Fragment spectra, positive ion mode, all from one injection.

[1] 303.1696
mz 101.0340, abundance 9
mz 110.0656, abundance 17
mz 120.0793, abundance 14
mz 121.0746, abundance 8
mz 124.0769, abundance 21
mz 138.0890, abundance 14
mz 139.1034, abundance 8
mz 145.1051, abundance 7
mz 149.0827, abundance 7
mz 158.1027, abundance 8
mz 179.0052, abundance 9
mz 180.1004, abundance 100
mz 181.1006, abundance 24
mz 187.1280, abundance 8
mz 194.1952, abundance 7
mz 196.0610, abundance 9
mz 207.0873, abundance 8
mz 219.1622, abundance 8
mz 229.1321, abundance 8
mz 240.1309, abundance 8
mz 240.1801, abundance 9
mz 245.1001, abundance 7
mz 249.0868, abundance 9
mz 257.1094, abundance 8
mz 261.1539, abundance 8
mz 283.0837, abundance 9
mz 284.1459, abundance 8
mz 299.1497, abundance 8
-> Likely formula C17H22N2O3 ([M+H]+, ion C17H23N2O3+). A better scan would help confirm this. (p = 0.72). Observed at 5.2 min.
Peak assignments: 101.0340 C3H5N2O2+; 120.0793 C8H10N+; 121.0746 C7H9N2+; 180.1004 C10H14NO2+; 181.1006 C14H13+; 229.1321 C14H17N2O+ (C3H6O2 lost)

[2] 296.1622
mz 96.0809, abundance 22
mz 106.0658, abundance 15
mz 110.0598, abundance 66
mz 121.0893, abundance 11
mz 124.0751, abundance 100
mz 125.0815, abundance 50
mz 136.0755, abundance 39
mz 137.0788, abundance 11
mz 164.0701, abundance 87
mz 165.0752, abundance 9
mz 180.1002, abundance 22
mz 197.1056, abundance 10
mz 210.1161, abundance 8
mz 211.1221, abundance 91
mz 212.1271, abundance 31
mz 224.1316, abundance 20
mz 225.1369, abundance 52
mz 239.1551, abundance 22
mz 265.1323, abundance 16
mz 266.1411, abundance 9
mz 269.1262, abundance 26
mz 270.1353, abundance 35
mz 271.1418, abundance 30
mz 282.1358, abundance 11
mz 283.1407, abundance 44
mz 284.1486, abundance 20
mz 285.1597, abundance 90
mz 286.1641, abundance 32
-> By mass alone: 106.0658 C7H8N+, 96.0809 C6H10N+. Observed at 5.3 min.

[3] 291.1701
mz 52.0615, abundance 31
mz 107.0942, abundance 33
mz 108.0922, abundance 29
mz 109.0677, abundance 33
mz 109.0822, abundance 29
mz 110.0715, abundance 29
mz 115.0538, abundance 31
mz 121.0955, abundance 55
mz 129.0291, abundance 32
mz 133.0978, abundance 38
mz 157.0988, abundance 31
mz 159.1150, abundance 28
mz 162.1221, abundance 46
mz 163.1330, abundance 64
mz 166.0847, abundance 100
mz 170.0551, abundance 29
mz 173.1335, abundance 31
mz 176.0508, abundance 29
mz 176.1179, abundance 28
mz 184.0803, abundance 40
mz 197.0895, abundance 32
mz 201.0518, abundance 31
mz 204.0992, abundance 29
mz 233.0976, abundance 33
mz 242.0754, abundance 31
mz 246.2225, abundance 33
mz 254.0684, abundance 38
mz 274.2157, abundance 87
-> Tentative composition C16H23N2O3+. A better scan would help confirm this. Some main peaks are unassigned, so the spectrum may be mixed. Observed at 5.4 min.

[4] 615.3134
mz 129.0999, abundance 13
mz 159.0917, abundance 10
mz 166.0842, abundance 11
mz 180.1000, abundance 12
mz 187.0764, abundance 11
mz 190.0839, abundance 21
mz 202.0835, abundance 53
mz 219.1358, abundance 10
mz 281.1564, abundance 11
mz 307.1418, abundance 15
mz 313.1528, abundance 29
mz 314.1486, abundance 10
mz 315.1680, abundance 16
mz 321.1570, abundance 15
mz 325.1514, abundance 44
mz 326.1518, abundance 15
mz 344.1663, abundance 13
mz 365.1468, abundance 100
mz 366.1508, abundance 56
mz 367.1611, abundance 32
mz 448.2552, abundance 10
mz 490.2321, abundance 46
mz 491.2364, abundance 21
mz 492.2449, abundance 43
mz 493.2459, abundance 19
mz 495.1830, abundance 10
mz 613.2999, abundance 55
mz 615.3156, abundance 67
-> Tentatively Urobilinogen, CCC1=C(C)C(Cc2[nH]c(Cc3[nH]c(CC4NC(=O)C(C)=C4CC)c(C)c3CCC(=O)O)c(CCC(=O)O)c2C)NC1=O (C33H44N4O6, [M+Na]+). Class: Tetrapyrroles and derivatives. (p = 0.58). Observed at 5.4 min.
Candidates for C33H44N4O6 [M+Na]+, with the chance of each: Urobilinogen, CCC1=C(C)C(Cc2[nH]c(Cc3[nH]c(CC4NC(=O)C(C)=C4CC)c(C)c3CCC(=O)O)c(CCC(=O)O)c2C)NC1=O 0.58; CCC1=C(C)C(Cc2[nH]c(Cc3[nH]c(CC4NC(=O)C(CC)=C4C)c(C)c3CCC(=O)O)c(CCC(=O)O)c2C)NC1=O 0.05; not listed 0.37
Peak assignments: 159.0917 C10H11N2+; 166.0842 C7H13NNaO2+; 187.0764 C12H11O2+; 190.0839 C9H13NNaO2+; 202.0835 C10H13NNaO2+; 281.1564 C11H22N4NaO3+; 615.3156 C33H44N4NaO6+ precursor

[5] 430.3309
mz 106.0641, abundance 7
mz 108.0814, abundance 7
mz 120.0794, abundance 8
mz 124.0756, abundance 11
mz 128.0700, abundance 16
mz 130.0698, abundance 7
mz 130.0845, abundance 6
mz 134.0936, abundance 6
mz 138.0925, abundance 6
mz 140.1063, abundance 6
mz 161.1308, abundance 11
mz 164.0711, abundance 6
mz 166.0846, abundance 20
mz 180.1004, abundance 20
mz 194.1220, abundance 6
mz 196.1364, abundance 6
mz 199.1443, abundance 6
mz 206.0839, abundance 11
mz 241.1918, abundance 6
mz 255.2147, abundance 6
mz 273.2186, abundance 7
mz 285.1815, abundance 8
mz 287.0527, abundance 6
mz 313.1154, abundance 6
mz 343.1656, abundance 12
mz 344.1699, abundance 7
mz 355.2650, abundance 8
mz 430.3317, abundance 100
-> Tentative composition C27H44NO3+. Observed at 5.4 min.

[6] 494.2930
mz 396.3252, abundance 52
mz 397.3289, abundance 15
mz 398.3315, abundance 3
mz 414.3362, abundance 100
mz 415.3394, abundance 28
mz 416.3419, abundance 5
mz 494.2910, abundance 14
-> Likely formula C27H43NO5S ([M+H]+, ion C27H44NO5S+). (p = 0.81). Observed at 5.5 min.
Peak assignments: 396.3252 C27H42NO+ (H2O4S lost); 414.3362 C27H44NO2+ (SO3 lost); 494.2910 C27H44NO5S+ precursor

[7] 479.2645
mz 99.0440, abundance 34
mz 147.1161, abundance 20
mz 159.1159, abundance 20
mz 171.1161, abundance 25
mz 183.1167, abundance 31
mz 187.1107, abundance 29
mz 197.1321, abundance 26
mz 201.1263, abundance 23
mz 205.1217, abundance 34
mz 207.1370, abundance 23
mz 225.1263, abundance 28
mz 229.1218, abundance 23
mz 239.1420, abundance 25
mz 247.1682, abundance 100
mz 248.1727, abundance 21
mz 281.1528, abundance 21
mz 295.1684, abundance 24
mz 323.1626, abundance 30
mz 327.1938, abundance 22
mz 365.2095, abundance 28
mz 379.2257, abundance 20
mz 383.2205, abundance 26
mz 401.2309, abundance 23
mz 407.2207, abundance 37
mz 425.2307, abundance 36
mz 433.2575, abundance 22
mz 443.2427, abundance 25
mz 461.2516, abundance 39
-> Likely formula C26H38O8 ([M+H]+, ion C26H39O8+). (p = 0.82). Observed at 5.6 min.
Candidates for C26H38O8 [M+H]+, with the chance of each: C=C1CC2C(C)(CCC(=O)O)C(C(C)(C)O)CCC2(C)C2C(=O)OC(C)(C(=O)OC)C(=O)C12C 0.19; C=C1CC2C(C)(CCC(=O)O)C(C(C)(C)O)CCC2(C)C2(C(=O)OC)C(=O)C(C)(O)C(=O)C12C 0.04; not listed 0.77
Peak assignments: 99.0440 C5H7O2+; 147.1161 C11H15+; 159.1159 C12H15+; 171.1161 C13H15+; 183.1167 C14H15+; 187.1107 C13H15O+; 197.1321 C15H17+; 201.1263 C14H17O+; 205.1217 C13H17O2+; 207.1370 C13H19O2+; 225.1263 C16H17O+; 229.1218 C15H17O2+; 239.1420 C17H19O+; 247.1682 C16H23O2+; 327.1938 C21H27O3+; 365.2095 C24H29O3+; 379.2257 C25H31O3+; 383.2205 C24H31O4+ (C2H8O4 lost); 401.2309 C24H33O5+ (C2H6O3 lost); 407.2207 C26H31O4+ (H8O4 lost); 425.2307 C26H33O5+ (3 H2O lost); 433.2575 C25H37O6+ (CH2O2 lost); 443.2427 C26H35O6+ (2 H2O lost); 461.2516 C26H37O7+ (H2O lost)

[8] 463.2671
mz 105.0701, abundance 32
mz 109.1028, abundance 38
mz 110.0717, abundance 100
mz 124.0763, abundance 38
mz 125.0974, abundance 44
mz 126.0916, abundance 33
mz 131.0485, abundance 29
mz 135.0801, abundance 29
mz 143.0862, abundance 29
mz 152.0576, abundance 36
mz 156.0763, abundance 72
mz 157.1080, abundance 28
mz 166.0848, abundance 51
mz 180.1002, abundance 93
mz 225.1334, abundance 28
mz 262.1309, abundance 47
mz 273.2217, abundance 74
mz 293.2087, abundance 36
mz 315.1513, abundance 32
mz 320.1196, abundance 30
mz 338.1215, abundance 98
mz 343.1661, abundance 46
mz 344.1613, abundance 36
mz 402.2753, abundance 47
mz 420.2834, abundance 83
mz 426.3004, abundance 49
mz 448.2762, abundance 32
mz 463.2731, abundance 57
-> By mass alone: 143.0862 C11H11+, 124.0763 C7H10NO+, 105.0701 C8H9+. Observed at 5.7 min.

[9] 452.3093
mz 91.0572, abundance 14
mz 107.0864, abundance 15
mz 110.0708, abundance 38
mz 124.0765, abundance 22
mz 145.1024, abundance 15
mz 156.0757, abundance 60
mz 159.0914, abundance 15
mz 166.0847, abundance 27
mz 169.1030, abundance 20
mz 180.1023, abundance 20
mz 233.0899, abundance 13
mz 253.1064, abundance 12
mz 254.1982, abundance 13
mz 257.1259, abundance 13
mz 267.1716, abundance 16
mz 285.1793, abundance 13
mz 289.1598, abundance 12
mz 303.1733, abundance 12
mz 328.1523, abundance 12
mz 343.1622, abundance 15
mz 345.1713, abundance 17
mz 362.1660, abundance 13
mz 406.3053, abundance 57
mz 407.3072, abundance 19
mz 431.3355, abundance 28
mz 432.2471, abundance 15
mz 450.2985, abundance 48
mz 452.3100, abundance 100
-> Likely formula C24H41N3O5 ([M+H]+, ion C24H42N3O5+). Class: Carboxylic acids and derivatives. A better scan would help confirm this. (p = 0.84). Observed at 5.7 min.
Candidates for C24H41N3O5 [M+H]+, with the chance of each: O=C(O)CCCCCCCCCCCCCCCCC(=O)NC(Cc1cnc[nH]1)C(=O)O (in silico) 0.10; O=C(CCCCCCCC1OC1CCCCCCCCO)NC(Cc1cnc[nH]1)C(=O)O (in silico) 0.03; not listed 0.87
Peak assignments: 107.0864 C8H11+; 110.0708 C5H8N3+; 124.0765 C7H10NO+; 156.0757 C6H10N3O2+; 159.0914 C10H11N2+; 166.0847 C9H12NO2+; 180.1023 C10H14NO2+; 233.0899 C12H13N2O3+; 253.1064 C13H17O5+; 257.1259 C12H19NO5+•; 267.1716 C14H23N2O3+; 285.1793 C14H25N2O4+; 406.3053 C23H40N3O3+ (CH2O2 lost); 452.3100 C24H42N3O5+ precursor

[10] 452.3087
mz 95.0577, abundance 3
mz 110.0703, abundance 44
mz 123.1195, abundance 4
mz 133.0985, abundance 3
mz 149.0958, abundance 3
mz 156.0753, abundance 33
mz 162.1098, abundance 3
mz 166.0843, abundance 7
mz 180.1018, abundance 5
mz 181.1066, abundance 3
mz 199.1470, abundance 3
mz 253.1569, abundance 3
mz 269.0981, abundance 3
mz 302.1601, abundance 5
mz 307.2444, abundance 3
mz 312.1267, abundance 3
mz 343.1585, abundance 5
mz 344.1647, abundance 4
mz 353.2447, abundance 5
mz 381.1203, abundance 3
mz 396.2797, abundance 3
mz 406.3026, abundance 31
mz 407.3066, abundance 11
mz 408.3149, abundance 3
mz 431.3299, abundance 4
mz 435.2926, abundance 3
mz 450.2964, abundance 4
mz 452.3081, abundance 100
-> Likely formula C24H41N3O5 ([M+H]+, ion C24H42N3O5+). Class: Carboxylic acids and derivatives. A better scan would help confirm this. (p = 0.87). Observed at 5.8 min.
Candidates for C24H41N3O5 [M+H]+, with the chance of each: O=C(O)CCCCCCCCCCCCCCCCC(=O)NC(Cc1cnc[nH]1)C(=O)O (in silico) 0.10; O=C(CCCCCCCC1OC1CCCCCCCCO)NC(Cc1cnc[nH]1)C(=O)O (in silico) 0.03; not listed 0.87
Peak assignments: 110.0703 C5H8N3+; 149.0958 C10H13O+; 156.0753 C6H10N3O2+; 180.1018 C10H14NO2+; 181.1066 C7H17O5+; 199.1470 C15H19+; 406.3026 C23H40N3O3+ (CH2O2 lost); 452.3081 C24H42N3O5+ precursor

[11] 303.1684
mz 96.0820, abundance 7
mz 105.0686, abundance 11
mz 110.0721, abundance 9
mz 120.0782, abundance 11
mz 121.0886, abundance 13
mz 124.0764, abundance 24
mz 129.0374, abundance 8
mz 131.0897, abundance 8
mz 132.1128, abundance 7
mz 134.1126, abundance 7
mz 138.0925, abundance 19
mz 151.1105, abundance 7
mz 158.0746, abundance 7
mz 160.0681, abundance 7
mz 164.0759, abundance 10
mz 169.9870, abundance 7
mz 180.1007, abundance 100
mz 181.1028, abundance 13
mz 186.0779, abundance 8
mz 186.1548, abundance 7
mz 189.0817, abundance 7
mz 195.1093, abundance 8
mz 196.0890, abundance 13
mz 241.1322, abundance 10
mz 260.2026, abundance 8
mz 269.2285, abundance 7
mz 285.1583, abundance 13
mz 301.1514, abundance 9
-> Tentative composition C17H23N2O3+. A better scan would help confirm this. (p = 0.73). Observed at 5.8 min.
Peak assignments: 105.0686 C8H9+; 121.0886 C8H11N+•; 124.0764 C7H10NO+; 151.1105 C10H15O+; 180.1007 C10H14NO2+; 196.0890 C14H12O+•; 241.1322 C15H17N2O+ (C2H6O2 lost); 285.1583 C17H21N2O2+ (H2O lost)

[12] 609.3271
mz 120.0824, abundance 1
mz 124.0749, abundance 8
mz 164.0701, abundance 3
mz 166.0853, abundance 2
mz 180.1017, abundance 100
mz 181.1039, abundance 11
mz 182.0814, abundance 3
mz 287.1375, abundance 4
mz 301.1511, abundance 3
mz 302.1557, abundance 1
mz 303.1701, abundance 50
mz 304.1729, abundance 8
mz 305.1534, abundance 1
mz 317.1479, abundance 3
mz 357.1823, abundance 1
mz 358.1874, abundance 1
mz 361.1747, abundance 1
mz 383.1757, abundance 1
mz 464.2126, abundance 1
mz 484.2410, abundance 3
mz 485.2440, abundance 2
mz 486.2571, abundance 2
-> Likely formula C33H44N4O7 ([M+H]+, ion C33H45N4O7+). Class: Tetrapyrroles and derivatives. (p = 0.87). Observed at 5.9 min.
Candidates for C33H44N4O7 [M+H]+, with the chance of each: CCC1=C(C)C(Cc2[nH]c(Cc3[nH]c(CC4NC(=O)C(C)=C4CCO)c(C)c3CCC(=O)O)c(CCC(=O)O)c2C)NC1=O 0.30; CC=C1C(=O)NC(Cc2[nH]c(Cc3[nH]c(=CC4NC(=O)C(C)C4CC)c(=CO)c3CCC(=O)O)c(CCC(=O)O)c2C)C1C 0.04; CCC1C(=O)NC(Cc2[nH]c(Cc3[nH]c(C=C4NC(=O)C(C)C4CC)c(C)c3CCC(=O)O)c(CCC(=O)O)c2C)C1=CO 0.04; not listed 0.62
Peak assignments: 124.0749 C7H10NO+; 180.1017 C10H14NO2+; 303.1701 C17H23N2O3+

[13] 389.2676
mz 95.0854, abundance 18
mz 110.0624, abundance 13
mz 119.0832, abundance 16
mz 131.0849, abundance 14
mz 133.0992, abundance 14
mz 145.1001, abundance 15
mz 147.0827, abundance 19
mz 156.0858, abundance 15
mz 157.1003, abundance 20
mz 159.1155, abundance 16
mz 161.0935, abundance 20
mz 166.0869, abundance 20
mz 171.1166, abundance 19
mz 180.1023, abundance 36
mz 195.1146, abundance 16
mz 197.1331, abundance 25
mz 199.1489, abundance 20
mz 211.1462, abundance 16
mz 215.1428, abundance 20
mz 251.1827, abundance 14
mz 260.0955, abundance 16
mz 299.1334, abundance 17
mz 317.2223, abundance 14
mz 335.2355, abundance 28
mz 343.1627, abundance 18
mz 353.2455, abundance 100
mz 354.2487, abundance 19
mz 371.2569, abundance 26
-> Likely formula C24H36O4 ([M+H]+, ion C24H37O4+). Class: Steroids and steroid derivatives. (p = 0.76). Observed at 5.9 min.
Peak assignments: 95.0854 C7H11+; 131.0849 C10H11+; 145.1001 C11H13+; 157.1003 C12H13+; 159.1155 C12H15+; 171.1166 C13H15+; 197.1331 C15H17+; 199.1489 C15H19+; 211.1462 C16H19+; 215.1428 C15H19O+; 335.2355 C24H31O+ (3 H2O lost); 353.2455 C24H33O2+ (2 H2O lost); 371.2569 C24H35O3+ (H2O lost)

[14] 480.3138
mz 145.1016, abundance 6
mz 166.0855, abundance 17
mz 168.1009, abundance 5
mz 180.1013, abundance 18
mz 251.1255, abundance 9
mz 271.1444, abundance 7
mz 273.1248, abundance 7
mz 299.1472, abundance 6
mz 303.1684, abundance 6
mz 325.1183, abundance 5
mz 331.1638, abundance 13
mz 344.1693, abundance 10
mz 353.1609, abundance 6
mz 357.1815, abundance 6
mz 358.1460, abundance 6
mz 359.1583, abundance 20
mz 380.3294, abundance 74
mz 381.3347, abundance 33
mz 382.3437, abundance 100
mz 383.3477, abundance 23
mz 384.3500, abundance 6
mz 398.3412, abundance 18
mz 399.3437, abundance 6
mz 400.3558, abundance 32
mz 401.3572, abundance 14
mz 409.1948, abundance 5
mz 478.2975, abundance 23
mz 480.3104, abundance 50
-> Tentative composition C27H46NO4S+. A better scan would help confirm this. Observed at 5.9 min.

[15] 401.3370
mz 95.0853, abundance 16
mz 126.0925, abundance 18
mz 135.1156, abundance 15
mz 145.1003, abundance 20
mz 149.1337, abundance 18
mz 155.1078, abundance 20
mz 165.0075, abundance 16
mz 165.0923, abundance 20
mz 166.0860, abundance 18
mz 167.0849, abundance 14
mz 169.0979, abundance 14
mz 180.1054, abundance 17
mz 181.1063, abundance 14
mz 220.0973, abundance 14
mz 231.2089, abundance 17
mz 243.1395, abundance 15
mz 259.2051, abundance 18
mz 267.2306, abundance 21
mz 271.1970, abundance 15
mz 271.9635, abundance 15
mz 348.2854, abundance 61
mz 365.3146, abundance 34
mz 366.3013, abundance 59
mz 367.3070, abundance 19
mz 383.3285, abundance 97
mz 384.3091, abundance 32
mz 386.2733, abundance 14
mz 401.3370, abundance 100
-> Tentative composition C22H45N2O4+. Observed at 5.9 min.

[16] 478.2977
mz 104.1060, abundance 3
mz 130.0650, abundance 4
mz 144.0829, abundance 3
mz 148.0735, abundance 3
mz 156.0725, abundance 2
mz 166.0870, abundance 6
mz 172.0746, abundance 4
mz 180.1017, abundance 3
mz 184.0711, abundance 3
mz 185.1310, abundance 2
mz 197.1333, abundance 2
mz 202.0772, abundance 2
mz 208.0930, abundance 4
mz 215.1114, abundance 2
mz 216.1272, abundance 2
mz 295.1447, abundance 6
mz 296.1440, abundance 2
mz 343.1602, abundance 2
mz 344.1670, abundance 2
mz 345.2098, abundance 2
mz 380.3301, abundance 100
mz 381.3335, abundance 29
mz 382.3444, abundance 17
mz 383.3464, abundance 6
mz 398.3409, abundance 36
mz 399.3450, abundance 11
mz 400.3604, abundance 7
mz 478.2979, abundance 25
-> Tentative composition C27H44NO4S+. Class: Steroids and steroid derivatives. (p = 0.63). Observed at 5.9 min.
Peak assignments: 166.0870 C9H12NO2+; 172.0746 C11H10NO+; 380.3301 C27H42N+ (H2O4S lost); 382.3444 C27H44N+ (O4S lost); 398.3409 C27H44NO+ (SO3 lost)

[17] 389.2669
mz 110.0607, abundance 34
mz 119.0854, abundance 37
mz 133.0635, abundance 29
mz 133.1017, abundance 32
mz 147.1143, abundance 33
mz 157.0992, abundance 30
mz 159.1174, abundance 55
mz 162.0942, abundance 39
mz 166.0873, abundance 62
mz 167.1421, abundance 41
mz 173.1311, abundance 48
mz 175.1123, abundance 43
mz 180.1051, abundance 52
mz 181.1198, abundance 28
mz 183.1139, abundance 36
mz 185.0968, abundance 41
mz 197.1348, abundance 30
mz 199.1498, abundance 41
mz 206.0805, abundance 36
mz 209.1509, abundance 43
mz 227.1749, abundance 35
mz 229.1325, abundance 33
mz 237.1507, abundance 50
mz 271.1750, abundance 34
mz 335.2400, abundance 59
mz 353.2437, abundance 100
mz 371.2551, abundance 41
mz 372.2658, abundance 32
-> Tentative composition C24H37O4+. Observed at 6.0 min.

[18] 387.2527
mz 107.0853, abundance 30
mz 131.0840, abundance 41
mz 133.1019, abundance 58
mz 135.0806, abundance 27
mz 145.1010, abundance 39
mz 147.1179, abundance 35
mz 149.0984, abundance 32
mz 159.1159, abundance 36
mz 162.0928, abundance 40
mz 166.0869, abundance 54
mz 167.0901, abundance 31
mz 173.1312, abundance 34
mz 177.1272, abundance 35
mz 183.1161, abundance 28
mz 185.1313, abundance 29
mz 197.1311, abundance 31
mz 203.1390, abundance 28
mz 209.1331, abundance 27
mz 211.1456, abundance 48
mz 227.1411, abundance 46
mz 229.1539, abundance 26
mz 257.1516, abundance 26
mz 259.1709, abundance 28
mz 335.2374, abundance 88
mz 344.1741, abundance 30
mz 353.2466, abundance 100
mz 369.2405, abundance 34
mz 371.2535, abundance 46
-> The ion is C24H35O4+. Observed at 6.0 min.

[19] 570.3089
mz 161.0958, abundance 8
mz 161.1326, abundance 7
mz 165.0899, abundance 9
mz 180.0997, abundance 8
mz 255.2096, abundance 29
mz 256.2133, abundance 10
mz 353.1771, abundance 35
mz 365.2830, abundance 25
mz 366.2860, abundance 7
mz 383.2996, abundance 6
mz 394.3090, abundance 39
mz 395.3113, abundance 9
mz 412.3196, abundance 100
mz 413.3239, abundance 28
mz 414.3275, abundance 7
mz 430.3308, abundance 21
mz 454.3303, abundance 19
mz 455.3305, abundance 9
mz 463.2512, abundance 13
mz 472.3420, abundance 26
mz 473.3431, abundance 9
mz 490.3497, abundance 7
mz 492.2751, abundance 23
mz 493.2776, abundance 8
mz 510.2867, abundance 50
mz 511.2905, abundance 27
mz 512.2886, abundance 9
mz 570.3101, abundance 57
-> Likely formula C29H47NO8S ([M+H]+, ion C29H48NO8S+). (p = 0.89). Observed at 6.0 min.
Peak assignments: 161.0958 C11H13O+; 161.1326 C12H17+; 165.0899 C10H13O2+; 255.2096 C19H27+; 353.1771 C19H29O4S+; 365.2830 C26H37O+; 383.2996 C23H43O2S+; 394.3090 C27H40NO+; 412.3196 C27H42NO2+; 454.3303 C26H48NO3S+; 463.2512 C26H39O5S+; 472.3420 C29H46NO4+ (H2O4S lost); 490.3497 C29H48NO5+ (SO3 lost); 492.2751 C27H42NO5S+ (C2H6O3 lost); 510.2867 C27H44NO6S+ (C2H4O2 lost); 570.3101 C29H48NO8S+ precursor

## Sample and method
Listed for the study as a whole: Homo sapiens, Rattus norvegicus
MS platform: maXis
Preparation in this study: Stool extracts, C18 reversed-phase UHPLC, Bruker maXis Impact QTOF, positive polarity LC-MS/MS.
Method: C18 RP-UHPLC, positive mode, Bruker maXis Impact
Material: stool
Data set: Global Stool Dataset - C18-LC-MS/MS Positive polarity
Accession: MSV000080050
